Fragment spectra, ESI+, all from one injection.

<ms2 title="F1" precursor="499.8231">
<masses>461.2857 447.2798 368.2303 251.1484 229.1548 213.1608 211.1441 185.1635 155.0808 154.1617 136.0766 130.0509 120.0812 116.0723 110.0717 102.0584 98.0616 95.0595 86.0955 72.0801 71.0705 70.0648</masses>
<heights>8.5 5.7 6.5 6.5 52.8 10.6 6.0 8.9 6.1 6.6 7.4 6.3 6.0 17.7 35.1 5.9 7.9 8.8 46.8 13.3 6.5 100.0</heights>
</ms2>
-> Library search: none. No confident formula. Low-mass fragments fit 120.0812 C8H10N+, 70.0648 C4H8N+. It comes off at 622 s.

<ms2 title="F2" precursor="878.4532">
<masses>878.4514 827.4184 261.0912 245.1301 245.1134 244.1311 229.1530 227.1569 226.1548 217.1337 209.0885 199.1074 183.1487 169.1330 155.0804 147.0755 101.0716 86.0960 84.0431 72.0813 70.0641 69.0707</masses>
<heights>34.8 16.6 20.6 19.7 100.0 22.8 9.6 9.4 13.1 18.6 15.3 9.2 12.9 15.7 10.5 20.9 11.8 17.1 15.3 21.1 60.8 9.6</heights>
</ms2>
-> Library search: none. No confident formula. Low-mass fragments fit 101.0716 C4H9N2O+, 86.0960 C5H12N+, 72.0813 C4H10N+. It comes off at 622 s.

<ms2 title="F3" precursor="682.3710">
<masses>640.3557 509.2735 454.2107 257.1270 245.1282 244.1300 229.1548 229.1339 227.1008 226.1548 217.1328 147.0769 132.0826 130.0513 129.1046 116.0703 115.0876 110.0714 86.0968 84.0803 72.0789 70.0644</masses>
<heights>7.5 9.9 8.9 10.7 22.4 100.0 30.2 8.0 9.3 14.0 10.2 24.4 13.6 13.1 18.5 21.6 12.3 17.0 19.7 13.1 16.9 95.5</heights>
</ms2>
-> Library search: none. No confident formula. Low-mass fragments fit 147.0769 C5H11N2O3+, 116.0703 C5H10NO2+, 110.0714 C5H8N3+, 86.0968 C5H12N+, 84.0803 C5H10N+. It comes off at 624 s.

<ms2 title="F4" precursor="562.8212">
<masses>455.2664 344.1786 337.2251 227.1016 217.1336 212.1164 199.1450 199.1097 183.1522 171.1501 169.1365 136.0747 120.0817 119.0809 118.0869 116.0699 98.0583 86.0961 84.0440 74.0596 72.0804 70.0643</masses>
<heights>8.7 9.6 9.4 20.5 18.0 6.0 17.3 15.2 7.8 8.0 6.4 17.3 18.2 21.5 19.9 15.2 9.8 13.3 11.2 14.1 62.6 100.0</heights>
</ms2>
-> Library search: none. No confident formula. Low-mass fragments fit 171.1501 C9H19N2O+, 118.0869 C5H12NO2+, 86.0961 C5H12N+, 84.0440 C4H6NO+, 74.0596 C3H8NO+, 72.0804 C4H10N+. It comes off at 632 s.

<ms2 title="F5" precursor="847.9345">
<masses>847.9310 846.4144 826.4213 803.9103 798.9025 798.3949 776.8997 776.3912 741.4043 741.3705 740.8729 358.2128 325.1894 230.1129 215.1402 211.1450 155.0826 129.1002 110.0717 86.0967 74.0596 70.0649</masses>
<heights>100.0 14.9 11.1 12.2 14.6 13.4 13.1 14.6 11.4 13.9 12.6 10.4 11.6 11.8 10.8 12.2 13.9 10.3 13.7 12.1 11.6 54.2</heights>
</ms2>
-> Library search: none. No confident formula. Low-mass fragments fit 86.0967 C5H12N+, 74.0596 C3H8NO+, 70.0649 C4H8N+. It comes off at 635 s.

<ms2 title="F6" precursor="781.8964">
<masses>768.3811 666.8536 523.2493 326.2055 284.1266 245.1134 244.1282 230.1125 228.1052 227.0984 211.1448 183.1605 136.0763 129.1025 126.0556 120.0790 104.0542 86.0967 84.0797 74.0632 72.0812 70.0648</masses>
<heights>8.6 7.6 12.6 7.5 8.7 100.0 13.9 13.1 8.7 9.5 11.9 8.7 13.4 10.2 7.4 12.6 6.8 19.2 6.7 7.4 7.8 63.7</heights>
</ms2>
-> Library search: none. No confident formula. Low-mass fragments fit 136.0763 C8H10NO+, 129.1025 C6H13N2O+, 126.0556 C6H8NO2+, 86.0967 C5H12N+, 72.0812 C4H10N+, 70.0648 C4H8N+. It comes off at 636 s.

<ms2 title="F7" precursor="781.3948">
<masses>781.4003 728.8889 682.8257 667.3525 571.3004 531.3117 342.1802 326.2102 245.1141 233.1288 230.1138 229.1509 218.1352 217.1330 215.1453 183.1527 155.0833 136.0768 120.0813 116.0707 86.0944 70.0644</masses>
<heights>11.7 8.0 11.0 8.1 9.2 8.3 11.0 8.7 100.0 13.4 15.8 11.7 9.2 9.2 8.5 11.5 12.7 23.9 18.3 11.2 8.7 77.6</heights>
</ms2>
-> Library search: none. No confident formula. Low-mass fragments fit 120.0813 C8H10N+, 116.0707 C5H10NO2+. It comes off at 636 s.

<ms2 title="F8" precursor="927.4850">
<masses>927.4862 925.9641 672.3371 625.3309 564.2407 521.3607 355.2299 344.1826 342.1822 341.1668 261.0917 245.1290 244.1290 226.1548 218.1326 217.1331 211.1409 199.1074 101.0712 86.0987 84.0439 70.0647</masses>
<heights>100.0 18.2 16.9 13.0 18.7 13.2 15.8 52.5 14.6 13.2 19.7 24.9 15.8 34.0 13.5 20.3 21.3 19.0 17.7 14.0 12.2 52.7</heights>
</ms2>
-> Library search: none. No confident formula. Low-mass fragments fit 101.0712 C4H9N2O+, 84.0439 C4H6NO+, 70.0647 C4H8N+. It comes off at 636 s.

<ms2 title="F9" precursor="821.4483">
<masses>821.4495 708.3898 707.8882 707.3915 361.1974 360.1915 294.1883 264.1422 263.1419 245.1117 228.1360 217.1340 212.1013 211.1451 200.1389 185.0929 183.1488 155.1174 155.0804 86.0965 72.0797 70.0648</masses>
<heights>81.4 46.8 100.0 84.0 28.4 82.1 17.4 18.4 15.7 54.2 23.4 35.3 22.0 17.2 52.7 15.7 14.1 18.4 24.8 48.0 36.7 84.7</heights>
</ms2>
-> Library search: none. No confident formula. Low-mass fragments fit 86.0965 C5H12N+, 70.0648 C4H8N+. It comes off at 642 s.

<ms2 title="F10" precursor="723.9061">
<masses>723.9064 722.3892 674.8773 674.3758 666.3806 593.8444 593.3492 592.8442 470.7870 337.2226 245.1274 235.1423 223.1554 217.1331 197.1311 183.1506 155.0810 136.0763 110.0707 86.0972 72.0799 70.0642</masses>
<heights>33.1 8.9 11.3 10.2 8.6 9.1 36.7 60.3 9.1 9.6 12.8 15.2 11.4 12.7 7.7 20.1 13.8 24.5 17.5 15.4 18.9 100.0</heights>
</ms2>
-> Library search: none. No confident formula. Low-mass fragments fit 136.0763 C8H10NO+, 110.0707 C5H8N3+, 86.0972 C5H12N+. It comes off at 643 s.

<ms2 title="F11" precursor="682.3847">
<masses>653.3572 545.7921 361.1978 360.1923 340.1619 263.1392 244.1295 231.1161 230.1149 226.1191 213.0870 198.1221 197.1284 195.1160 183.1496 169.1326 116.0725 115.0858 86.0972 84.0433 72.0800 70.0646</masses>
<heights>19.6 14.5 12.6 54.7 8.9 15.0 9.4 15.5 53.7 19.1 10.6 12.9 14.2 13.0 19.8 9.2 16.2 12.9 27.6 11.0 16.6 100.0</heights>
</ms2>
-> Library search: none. No confident formula. Low-mass fragments fit 86.0972 C5H12N+, 70.0646 C4H8N+. It comes off at 646 s.

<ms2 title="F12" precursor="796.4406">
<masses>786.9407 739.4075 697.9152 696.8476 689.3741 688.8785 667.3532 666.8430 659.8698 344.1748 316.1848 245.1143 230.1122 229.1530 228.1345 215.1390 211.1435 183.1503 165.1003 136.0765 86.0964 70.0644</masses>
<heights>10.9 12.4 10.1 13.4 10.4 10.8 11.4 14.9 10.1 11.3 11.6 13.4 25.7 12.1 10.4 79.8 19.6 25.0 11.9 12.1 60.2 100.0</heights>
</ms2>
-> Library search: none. No confident formula. Low-mass fragments fit 136.0765 C8H10NO+, 86.0964 C5H12N+. It comes off at 646 s.

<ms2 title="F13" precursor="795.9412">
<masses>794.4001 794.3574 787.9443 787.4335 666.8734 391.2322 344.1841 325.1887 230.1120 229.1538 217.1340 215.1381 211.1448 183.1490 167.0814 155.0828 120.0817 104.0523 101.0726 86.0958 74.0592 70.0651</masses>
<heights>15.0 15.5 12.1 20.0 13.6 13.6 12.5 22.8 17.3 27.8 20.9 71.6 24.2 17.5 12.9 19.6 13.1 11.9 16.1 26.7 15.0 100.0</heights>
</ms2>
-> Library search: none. No confident formula. Low-mass fragments fit 70.0651 C4H8N+. It comes off at 647 s.

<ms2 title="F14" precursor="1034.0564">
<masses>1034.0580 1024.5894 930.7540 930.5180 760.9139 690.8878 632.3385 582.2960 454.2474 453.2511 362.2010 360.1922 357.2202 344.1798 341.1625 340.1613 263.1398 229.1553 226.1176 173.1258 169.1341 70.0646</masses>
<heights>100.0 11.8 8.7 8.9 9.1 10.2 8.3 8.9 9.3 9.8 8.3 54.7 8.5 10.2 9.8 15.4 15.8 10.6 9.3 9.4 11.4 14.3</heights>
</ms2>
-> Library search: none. No confident formula. Low-mass fragments fit 169.1341 C9H17N2O+, 70.0646 C4H8N+. It comes off at 647 s.

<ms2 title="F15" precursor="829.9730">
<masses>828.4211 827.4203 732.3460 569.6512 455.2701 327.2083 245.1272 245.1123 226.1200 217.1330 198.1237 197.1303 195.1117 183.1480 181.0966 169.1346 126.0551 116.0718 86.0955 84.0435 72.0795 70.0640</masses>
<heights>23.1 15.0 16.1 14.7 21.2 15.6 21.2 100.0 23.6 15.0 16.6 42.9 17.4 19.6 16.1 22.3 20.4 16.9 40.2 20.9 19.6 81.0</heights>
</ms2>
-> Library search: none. No confident formula. Low-mass fragments fit 126.0551 C6H8NO2+. It comes off at 651 s.

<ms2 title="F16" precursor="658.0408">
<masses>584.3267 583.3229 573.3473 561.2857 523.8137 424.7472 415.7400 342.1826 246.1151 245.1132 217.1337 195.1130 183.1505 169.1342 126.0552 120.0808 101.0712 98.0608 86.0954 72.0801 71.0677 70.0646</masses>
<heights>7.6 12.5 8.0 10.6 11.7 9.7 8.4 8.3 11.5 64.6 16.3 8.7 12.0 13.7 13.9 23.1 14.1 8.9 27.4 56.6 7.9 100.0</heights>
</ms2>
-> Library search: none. No confident formula. Low-mass fragments fit 169.1342 C9H17N2O+, 126.0552 C6H8NO2+, 120.0808 C8H10N+, 101.0712 C4H9N2O+, 98.0608 C5H8NO+, 72.0801 C4H10N+, 70.0646 C4H8N+. It comes off at 654 s.

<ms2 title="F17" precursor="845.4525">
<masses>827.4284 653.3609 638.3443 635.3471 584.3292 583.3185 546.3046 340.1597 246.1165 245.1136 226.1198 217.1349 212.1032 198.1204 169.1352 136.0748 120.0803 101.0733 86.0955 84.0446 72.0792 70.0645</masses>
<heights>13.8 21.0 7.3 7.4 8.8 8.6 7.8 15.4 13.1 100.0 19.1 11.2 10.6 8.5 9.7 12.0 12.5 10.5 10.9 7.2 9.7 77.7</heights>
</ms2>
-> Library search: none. No confident formula. Low-mass fragments fit 120.0803 C8H10N+, 84.0446 C4H6NO+, 70.0645 C4H8N+. It comes off at 655 s.

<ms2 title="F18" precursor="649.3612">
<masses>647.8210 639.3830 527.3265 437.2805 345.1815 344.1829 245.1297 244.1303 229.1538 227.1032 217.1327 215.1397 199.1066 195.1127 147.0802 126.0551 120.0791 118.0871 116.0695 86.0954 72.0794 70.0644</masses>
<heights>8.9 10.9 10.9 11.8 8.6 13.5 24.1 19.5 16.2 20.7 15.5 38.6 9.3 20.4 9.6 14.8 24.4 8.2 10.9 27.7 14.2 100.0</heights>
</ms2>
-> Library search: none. No confident formula. Low-mass fragments fit 126.0551 C6H8NO2+, 118.0871 C5H12NO2+. It comes off at 655 s.

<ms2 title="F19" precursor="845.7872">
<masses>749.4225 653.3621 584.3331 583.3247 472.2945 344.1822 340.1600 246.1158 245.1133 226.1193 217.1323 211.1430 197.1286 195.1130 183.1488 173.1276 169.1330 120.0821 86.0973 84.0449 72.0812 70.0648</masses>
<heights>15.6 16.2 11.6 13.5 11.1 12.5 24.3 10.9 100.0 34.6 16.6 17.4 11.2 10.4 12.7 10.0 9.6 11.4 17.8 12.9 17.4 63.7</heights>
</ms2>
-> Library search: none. No confident formula. Low-mass fragments fit 84.0449 C4H6NO+, 72.0812 C4H10N+, 70.0648 C4H8N+. It comes off at 656 s.

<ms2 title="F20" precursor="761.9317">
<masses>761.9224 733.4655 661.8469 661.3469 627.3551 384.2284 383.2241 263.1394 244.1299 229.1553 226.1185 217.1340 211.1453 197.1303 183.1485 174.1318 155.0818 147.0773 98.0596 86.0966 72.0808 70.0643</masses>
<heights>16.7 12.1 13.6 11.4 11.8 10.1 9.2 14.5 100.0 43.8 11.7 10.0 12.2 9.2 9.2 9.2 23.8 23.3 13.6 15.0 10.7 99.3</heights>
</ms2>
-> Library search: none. No confident formula. Low-mass fragments fit 155.0818 C7H11N2O2+, 86.0966 C5H12N+, 72.0808 C4H10N+. It comes off at 659 s.

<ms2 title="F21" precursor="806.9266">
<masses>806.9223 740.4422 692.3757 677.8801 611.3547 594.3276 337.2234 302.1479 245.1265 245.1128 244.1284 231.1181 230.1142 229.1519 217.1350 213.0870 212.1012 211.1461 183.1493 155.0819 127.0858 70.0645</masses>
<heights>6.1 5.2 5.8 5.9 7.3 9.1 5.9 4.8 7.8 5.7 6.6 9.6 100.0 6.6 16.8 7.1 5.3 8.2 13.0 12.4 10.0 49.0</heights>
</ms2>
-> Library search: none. No confident formula. Low-mass fragments fit 155.0819 C7H11N2O2+, 70.0645 C4H8N+. It comes off at 659 s.

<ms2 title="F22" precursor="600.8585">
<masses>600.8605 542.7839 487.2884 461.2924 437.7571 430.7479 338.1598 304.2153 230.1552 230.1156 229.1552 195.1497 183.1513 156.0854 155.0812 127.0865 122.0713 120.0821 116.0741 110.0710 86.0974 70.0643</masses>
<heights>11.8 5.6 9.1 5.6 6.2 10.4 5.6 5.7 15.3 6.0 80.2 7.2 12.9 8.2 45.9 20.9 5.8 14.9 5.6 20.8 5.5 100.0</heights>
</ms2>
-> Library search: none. No confident formula. Low-mass fragments fit 127.0865 C6H11N2O+, 122.0713 C6H8N3+, 110.0710 C5H8N3+. It comes off at 661 s.

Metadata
Sample origin: Pseudomonas aeruginosa
Acquired on: timsTOF Pro
Method: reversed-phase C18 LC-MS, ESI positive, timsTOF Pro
Strain: isolate F2165
Medium: LB medium
Material: bacterial cell pellet
Time: grown to OD600 about 2
Extract: methanol
Dataset: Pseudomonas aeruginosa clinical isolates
